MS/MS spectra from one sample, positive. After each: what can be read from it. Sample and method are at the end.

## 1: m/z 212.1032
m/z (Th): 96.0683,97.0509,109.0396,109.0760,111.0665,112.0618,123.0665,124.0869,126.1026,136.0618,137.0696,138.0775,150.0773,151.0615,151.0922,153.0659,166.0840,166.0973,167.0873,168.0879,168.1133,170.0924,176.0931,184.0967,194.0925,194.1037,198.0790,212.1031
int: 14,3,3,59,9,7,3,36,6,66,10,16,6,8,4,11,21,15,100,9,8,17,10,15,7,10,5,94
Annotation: Mass differences fit C2H2O to 170.0924, CH2O2 to 166.0973. Fragments with one fitting formula: 170.0924 C7H12N3O2+, 168.1133 C8H14N3O+, 166.0973 C8H12N3O+, 153.0659 C7H9N2O2+, 151.0615 C6H7N4O+, 150.0773 C6H8N5+, 138.0775 C5H8N5+, 136.0618 C5H6N5+, 126.1026 C6H12N3+, 124.0869 C6H10N3+, 109.0760 C6H9N2+. Possible markers: 136.0618 (protonated adenine). No formula scored well. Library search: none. Collision energy 30.

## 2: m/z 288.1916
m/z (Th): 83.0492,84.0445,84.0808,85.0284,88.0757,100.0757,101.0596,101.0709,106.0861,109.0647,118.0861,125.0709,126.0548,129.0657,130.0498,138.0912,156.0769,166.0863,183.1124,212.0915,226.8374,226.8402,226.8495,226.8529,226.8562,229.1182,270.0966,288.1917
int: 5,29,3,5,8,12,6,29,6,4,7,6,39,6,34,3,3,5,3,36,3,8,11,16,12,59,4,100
assignment: C5H7O+,C4H6NO+,C5H10N+,C4H5O2+,C4H10NO+,C5H10NO+,C5H9O2+,C4H9N2O+,C4H12NO2+,C7H9O+,C5H12NO2+,C6H9N2O+,C6H8NO2+,C5H9N2O2+,C5H8NO3+,C8H12NO+,C6H10N3O2+,-,C9H15N2O2+,-,-,-,-,-,-,C10H17N2O4+ (loss of C3H9N),-,C13H26N3O4+ (precursor)
Annotation: C13H26N3O4+; most likely C13H26N3O4 as [M]+. No structure assigned. Class: Carboxylic acids and derivatives. Confidence 0.89. Collision energy 30.
Structure candidates for C13H26N3O4 [M]+, most likely first: 0.20 C[N+](C)(C)CCCCC(=O)NC(CCC(N)=O)C(=O)O (in silico) | 0.80 not listed

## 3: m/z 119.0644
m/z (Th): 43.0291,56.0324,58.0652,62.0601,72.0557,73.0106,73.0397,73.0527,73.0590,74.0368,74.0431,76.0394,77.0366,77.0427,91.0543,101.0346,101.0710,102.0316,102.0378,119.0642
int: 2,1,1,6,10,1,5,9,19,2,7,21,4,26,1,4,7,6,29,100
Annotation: The ion is C3H8N3O2+. The selected precursor is its M+1 isotope peak. Collision energy 30.

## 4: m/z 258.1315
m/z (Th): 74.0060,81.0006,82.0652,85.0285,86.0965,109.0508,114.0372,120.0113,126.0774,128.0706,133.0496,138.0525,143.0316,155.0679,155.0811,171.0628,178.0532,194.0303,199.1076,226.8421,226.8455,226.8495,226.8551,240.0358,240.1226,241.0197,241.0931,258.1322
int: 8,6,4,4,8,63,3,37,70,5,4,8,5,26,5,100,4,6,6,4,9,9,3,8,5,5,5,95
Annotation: Tentative composition C10H21NNaO5+. This ion alone may not settle the call. Collision energy 30.

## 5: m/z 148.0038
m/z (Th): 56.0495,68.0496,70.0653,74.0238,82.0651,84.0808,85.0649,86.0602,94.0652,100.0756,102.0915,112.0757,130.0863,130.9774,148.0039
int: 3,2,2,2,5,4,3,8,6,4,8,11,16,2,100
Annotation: The ion is C2H7NNaO3S+. This ion alone may not settle the call. Collision energy 30.

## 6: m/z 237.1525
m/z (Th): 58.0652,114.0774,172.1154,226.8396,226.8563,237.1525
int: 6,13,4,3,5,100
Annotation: The ion is C10H22NO5+. The selected precursor is its M+1 isotope peak. Collision energy 30.

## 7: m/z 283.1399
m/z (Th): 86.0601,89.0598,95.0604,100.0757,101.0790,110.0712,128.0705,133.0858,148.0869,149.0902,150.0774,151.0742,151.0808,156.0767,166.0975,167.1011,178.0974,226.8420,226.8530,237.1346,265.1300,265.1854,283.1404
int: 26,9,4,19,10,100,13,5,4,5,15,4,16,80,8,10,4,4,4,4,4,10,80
assignment: C4H8NO+,C4H9O2+,-,C5H10NO+,-,C5H8N3+,C6H10NO2+,C6H13O3+,C8H10N3+,-,-,-,-,C6H10N3O2+,C8H12N3O+,-,C9H12N3O+,-,-,-,C12H17N4O3+ (loss of H2O),-,C12H19N4O4+ (precursor)
Annotation: Tentatively CC(=O)NCCCC(=O)NC(Cc1cnc[nH]1)C(=O)O or a related isomer (C12H18N4O4, [M+H]+). Class: Carboxylic acids and derivatives. Confidence 0.51. Collision energy 30.
Structure candidates for C12H18N4O4 [M+H]+, most likely first: 0.41 CC(=O)NCCCC(=O)NC(Cc1cnc[nH]1)C(=O)O | 0.59 not listed

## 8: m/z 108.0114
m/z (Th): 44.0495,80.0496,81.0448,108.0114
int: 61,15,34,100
assignment: C2H6N+ (loss of O2S),-,-,C2H6NO2S+ (precursor)
Annotation: C2H6NO2S+; most likely C2H5NO2S as [M+H]+. No structure assigned. Confidence 0.73. Collision energy 30.
Structure candidates for C2H5NO2S [M+H]+, most likely first: 0.35 thiazetidine 1,1-dioxide, O=S1(=O)CCN1 | 0.65 not listed

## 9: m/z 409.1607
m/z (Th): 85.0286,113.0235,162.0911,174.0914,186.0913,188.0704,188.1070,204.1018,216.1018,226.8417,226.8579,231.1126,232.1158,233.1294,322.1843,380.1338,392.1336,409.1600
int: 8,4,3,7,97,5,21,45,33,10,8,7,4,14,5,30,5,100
assignment: C4H5O2+,-,-,C11H12NO+,C12H12NO+,C11H10NO2+,C12H14NO+,C12H14NO2+,C13H14NO2+,-,-,C13H15N2O2+,-,C13H17N2O2+,-,C18H22NO8+ (loss of CH3N),C19H22NO8+ (loss of NH3),C19H25N2O8+ (precursor)
Annotation: Tentative composition C19H25N2O8+. This ion alone may not settle the call. Confidence 0.62. Collision energy 30.

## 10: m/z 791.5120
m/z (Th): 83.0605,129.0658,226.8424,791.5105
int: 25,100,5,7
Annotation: Fragments with one fitting formula: 129.0658 C5H9N2O2+, 83.0605 C4H7N2+. No formula scored well. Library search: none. Collision energy 30.

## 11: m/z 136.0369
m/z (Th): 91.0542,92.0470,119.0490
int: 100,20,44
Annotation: The ion is C5H7NNaO2+. May be an in-source fragment. Collision energy 30.

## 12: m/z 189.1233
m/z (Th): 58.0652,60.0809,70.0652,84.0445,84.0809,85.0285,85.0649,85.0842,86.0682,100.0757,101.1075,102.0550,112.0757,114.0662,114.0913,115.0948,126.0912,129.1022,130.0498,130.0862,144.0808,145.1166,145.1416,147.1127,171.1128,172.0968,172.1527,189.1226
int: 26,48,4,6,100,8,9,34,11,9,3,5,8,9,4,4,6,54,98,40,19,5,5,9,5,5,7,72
assignment: C3H8N+,C3H10N+,C4H8N+,C4H6NO+,C5H10N+,C4H5O2+,C5H9O+,-,-,C5H10NO+ (loss of C3H7NO2),-,C4H8NO2+ (loss of C4H9NO),C6H10NO+ (loss of C2H7NO2),-,-,-,C7H12NO+ (loss of CH5NO2),C6H13N2O+ (loss of C2H4O2),C5H8NO3+ (*CC(NC(C)=O)C(=O)O),C6H12NO2+ (*C(CCCCN)C(=O)O),-,-,-,C6H15N2O2+ (loss of C2H2O),C8H15N2O2+ (loss of H2O),C8H14NO3+ (loss of NH3),-,C8H17N2O3+ (precursor)
Annotation: Likely N-alpha-acetyllysine, CC(=O)NC(CCCCN)C(=O)O (C8H16N2O3, [M+H]+). Class: Carboxylic acids and derivatives. Confidence 0.78. Collision energy 30.
Structure candidates for C8H16N2O3 [M+H]+, most likely first: 0.78 N-alpha-acetyllysine, CC(=O)NC(CCCCN)C(=O)O | 0.22 not listed

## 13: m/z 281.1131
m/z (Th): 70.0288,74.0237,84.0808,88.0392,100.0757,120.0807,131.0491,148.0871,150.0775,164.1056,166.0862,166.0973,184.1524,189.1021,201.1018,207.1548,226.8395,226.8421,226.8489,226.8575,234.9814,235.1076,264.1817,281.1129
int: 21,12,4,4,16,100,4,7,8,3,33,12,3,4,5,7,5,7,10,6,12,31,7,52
assignment: C3H4NO+,C2H4NO2+,-,-,C5H10NO+,C8H10N+,-,-,-,-,C9H12NO2+,-,-,C11H13N2O+ (loss of C2H4O4),C12H13N2O+ (loss of CH4O4),-,-,-,-,-,-,C12H15N2O3+ (loss of CH2O2),-,C13H17N2O5+ (precursor)
Annotation: [M+H]+ of C13H16N2O5; best candidate, uncertain: beta-aspartyl-phenylalanine, NC(CC(=O)NC(Cc1ccccc1)C(=O)O)C(=O)O. Confidence 0.58. Collision energy 30.
Structure candidates for C13H16N2O5 [M+H]+, most likely first: 0.58 beta-aspartyl-phenylalanine, NC(CC(=O)NC(Cc1ccccc1)C(=O)O)C(=O)O | 0.05 Asp-Phe, NC(CC(=O)O)C(=O)NC(Cc1ccccc1)C(=O)O | 0.37 not listed

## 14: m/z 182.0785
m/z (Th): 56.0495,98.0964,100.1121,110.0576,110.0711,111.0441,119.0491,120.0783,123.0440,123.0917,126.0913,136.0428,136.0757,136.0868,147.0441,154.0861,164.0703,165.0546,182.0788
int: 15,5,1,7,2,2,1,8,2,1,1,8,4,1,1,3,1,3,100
assignment: C3H6N+,C6H12N+ (loss of CHNaO3),-,C4H9NNaO+ (loss of C3H4O2),-,C6H7O2+ (loss of CH6NNaO),-,C6H11NNa+ (loss of CH2O3),C7H7O2+ (loss of H6NNaO),-,-,-,-,-,-,-,-,-,C7H13NNaO3+ (precursor)
Annotation: Tentative composition C7H13NNaO3+. Confidence 0.51. Collision energy 30.

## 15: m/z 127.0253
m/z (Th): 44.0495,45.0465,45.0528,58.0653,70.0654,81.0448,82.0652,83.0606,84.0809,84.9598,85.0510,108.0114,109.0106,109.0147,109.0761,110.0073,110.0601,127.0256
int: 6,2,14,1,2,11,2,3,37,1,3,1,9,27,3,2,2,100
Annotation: The ion is C2H8NO3S+. The selected precursor is its M+1 isotope peak. Collision energy 30.
